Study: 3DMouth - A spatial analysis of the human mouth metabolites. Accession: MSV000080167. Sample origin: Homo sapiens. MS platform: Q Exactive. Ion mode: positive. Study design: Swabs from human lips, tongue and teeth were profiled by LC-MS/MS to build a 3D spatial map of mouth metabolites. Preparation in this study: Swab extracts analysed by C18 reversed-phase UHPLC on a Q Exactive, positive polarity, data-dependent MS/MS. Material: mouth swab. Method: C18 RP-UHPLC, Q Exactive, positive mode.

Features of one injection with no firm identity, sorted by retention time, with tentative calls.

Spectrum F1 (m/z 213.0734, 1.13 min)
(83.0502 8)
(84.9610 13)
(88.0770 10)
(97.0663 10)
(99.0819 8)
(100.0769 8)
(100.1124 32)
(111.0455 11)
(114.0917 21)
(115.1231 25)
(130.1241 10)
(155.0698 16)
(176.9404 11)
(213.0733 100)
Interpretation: By mass alone: 83.0502 C5H7O+.

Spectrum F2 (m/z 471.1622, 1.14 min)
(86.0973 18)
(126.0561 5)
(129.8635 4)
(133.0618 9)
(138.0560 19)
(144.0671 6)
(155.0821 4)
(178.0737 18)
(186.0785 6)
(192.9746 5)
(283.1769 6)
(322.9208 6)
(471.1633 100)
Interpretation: By mass alone: 138.0560 C7H8NO2+, 126.0561 C6H8NO2+, 86.0973 C5H12N+. Often a marker: 86.0973 (leucine or isoleucine immonium); isomers are possible.

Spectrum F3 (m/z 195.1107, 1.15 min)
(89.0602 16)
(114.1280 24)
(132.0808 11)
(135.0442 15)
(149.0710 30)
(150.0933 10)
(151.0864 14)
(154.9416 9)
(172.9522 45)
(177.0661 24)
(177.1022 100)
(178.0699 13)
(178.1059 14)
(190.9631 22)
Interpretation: By mass alone: 114.1280 C7H16N+, 89.0602 C4H9O2+. Often a marker: 89.0602 (polyethylene glycol unit); isomers are possible.
